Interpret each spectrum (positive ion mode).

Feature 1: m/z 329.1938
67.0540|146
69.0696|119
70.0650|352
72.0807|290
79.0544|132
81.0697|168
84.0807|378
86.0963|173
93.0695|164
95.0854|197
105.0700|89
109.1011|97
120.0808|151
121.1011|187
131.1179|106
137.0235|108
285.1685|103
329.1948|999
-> Low-mass fragments fit 84.0807 C5H10N+, 72.0807 C4H10N+, 70.0650 C4H8N+. Formula candidates: C13H25N6O4+ (100% of fragment height). Observed at 6.2 min.

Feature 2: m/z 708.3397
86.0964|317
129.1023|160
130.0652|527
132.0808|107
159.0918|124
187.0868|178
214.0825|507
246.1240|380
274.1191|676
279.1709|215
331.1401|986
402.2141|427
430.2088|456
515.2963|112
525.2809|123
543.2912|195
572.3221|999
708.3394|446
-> Low-mass fragments fit 130.0652 C9H8N+, 129.1023 C6H13N2O+, 86.0964 C5H12N+. Observed at 6.3 min.

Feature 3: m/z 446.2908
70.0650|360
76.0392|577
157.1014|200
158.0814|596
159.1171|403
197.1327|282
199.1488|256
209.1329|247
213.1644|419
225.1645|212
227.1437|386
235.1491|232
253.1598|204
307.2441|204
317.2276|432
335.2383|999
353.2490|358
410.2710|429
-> Tentatively 7-oxo-glycodeoxycholate, CC(CCC(=O)NCC(=O)O)C1CCC2C3C(=O)CC4CC(O)CCC4(C)C3CC(O)C12C or a related isomer (C26H41NO6, [M+H-H2O]+). (p = 0.51). Observed at 6.3 min.
Chance of each structure for C26H41NO6 [M+H-H2O]+: 7-oxo-glycodeoxycholate, CC(CCC(=O)NCC(=O)O)C1CCC2C3C(=O)CC4CC(O)CCC4(C)C3CC(O)C12C, p=24%; not listed, p=76%

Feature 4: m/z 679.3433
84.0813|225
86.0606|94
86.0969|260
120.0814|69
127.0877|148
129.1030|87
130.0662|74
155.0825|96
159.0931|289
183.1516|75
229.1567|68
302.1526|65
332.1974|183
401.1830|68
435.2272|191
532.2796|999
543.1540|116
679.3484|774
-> Low-mass fragments fit 86.0969 C5H12N+, 86.0606 C4H8NO+, 84.0813 C5H10N+. Observed at 6.3 min.

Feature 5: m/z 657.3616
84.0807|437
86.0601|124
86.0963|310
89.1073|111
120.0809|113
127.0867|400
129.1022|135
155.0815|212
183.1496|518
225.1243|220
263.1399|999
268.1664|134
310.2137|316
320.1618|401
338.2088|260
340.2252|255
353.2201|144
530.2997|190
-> Low-mass fragments fit 127.0867 C6H11N2O+, 86.0963 C5H12N+, 84.0807 C5H10N+. Observed at 6.3 min.

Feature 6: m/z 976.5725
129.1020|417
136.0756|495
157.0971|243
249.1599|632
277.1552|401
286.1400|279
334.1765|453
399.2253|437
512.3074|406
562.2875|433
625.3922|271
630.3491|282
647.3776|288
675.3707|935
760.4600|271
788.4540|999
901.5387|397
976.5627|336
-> Mass differences fit C2H5NO2 to 901.5387. Low-mass fragments fit 157.0971 C7H13N2O2+, 136.0756 C8H10NO+. Observed at 6.3 min.

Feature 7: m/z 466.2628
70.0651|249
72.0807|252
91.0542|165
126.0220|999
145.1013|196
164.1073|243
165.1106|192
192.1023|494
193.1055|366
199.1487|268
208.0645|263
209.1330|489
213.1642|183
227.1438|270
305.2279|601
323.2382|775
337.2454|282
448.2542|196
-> Ion formula C25H40NO5S+; adduct and structure open. This scan alone may not settle the call. (p = 0.94). Observed at 6.3 min.

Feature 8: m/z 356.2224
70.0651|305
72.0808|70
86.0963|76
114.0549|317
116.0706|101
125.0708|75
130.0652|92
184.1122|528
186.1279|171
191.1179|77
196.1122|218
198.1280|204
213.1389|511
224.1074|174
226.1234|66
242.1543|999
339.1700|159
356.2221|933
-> Peaks explained: 242.1543 C16H20NO+, 198.1280 C14H16N+, 196.1122 C14H14N+, 184.1122 C13H14N+, 114.0549 C5H8NO2+, 70.0651 C4H8N+. Tentative composition C22H30NO3+. (p = 0.63). Observed at 6.4 min.

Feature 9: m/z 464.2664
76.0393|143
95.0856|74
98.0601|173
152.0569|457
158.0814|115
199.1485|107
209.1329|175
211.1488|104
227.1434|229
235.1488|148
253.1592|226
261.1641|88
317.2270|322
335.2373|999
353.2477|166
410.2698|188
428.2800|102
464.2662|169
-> Tentative composition C25H38NO7+. This scan alone may not settle the call. (p = 0.80). Observed at 6.4 min.

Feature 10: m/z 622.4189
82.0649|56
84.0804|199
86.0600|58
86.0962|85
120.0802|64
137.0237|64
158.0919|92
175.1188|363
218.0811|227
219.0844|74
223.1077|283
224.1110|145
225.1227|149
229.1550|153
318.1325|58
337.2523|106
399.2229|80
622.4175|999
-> Low-mass fragments fit 158.0919 C6H12N3O2+, 86.0962 C5H12N+, 84.0804 C5H10N+. Observed at 6.4 min.

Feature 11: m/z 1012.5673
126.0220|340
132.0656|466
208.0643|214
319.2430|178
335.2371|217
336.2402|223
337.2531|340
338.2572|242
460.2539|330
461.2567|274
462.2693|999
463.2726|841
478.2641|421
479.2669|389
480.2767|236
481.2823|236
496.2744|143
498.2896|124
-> Low-mass fragments fit 132.0656 C5H10NO3+. Observed at 6.4 min.

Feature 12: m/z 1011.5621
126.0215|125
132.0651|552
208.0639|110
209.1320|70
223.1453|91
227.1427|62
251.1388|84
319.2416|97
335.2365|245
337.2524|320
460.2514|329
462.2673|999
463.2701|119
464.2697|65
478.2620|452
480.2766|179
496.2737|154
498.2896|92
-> Low-mass fragments fit 132.0651 C5H10NO3+. Observed at 6.4 min.

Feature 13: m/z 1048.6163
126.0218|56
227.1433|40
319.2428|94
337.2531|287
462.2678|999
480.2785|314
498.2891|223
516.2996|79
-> Tentative composition C52H94N3O14S2+. Another ion of the same compound would help confirm this. (p = 0.86). Observed at 6.5 min.

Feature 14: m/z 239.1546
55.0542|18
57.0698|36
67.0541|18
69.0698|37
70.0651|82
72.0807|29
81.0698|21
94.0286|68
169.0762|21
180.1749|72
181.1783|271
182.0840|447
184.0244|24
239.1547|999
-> Fragments: 70.0651 C4H8N+, 69.0698 C5H9+. Tentative composition C16H19N2+. (p = 0.76). Observed at 6.5 min.

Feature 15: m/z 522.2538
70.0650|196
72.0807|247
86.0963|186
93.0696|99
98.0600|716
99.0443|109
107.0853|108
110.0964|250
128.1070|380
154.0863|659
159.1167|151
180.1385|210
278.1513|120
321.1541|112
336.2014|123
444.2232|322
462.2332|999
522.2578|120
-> Mass differences fit C2H4O2 to 462.2332. Low-mass fragments fit 154.0863 C8H12NO2+, 128.1070 C7H14NO+, 98.0600 C5H8NO+. Formula candidates: C23H40NO12+ (97% of fragment height). Observed at 6.5 min.

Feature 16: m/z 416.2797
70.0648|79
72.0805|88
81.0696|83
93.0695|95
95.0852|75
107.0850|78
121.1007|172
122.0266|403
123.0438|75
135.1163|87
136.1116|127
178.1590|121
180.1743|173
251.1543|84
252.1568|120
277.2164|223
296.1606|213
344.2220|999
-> Tentative composition C25H38NO4+. (p = 0.83). Observed at 6.6 min.

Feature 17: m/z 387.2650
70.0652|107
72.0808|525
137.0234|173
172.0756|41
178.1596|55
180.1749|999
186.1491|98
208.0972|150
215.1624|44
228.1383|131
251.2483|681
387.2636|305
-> Tentative composition C23H35N2O3+. Another ion of the same compound would help confirm this. (p = 0.73). Observed at 6.6 min.

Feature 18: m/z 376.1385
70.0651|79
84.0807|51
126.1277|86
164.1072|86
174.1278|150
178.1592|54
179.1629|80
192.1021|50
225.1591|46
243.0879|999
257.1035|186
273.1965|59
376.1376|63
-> Low-mass fragments fit 174.1278 C12H16N+, 164.1072 C10H14NO+, 126.1277 C8H16N+. Observed at 6.6 min.

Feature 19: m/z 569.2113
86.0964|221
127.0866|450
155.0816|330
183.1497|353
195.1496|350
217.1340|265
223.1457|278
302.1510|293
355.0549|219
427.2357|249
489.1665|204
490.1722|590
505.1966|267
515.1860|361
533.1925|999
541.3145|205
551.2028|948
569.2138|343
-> Low-mass fragments fit 155.0816 C7H11N2O2+, 127.0866 C6H11N2O+, 86.0964 C5H12N+. Observed at 6.6 min.

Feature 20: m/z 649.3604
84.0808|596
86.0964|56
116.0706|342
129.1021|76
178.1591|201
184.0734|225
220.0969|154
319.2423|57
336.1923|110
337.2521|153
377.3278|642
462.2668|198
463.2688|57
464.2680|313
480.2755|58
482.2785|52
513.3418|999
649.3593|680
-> Low-mass fragments fit 129.1021 C6H13N2O+, 116.0706 C5H10NO2+, 84.0808 C5H10N+. Observed at 6.7 min.

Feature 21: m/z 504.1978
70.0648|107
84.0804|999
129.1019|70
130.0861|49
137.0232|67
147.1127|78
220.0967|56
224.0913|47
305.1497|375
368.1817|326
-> Low-mass fragments fit 147.1127 C6H15N2O2+, 84.0804 C5H10N+, 70.0648 C4H8N+. Formula candidates: C24H30N3O9+ (97% of fragment height). Observed at 6.7 min.

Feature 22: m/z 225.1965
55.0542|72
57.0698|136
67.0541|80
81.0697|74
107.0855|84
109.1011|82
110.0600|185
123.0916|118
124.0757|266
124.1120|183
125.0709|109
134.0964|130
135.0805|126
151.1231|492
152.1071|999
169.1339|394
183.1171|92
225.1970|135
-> Mass differences fit C4H8 to 169.1339. Fragment formulas: 152.1071 C9H14NO+, 151.1231 C9H15N2+. C13H25N2O+; most likely C13H24N2O as [M+H]+. No structure assigned. (p = 0.85). Observed at 6.7 min.

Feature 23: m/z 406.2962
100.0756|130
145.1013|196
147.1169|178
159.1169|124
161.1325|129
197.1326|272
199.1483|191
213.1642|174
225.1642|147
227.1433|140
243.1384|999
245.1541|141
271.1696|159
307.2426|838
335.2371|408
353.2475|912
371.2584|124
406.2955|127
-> Mass differences fit H2O + NH3 to 371.2584. Ion formula C24H40NO4+; adduct and structure open. (p = 0.98). Observed at 6.8 min.

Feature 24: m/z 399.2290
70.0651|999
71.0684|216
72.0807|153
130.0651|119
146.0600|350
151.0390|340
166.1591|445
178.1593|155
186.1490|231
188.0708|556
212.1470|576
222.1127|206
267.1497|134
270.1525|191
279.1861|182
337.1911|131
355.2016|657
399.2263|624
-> Tentative composition C23H31N2O4+. (p = 0.63). Observed at 6.8 min.

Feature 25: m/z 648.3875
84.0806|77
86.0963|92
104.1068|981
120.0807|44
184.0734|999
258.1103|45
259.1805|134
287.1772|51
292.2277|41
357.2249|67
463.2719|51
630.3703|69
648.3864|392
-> Low-mass fragments fit 104.1068 C5H14NO+, 86.0963 C5H12N+, 84.0806 C5H10N+. Observed at 6.8 min.

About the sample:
Source: Burkholderia
Instrument: Orbitrap ID-X
Preparation in this study: Culture extracts made by butanol extraction, XAD resin adsorption or methanol pellet extraction; non-targeted LC-MS/MS on an Orbitrap ID-X.
Run details: medium: 2S4G; extract: butanol; method: Orbitrap ID-X LC-MS/MS
Title: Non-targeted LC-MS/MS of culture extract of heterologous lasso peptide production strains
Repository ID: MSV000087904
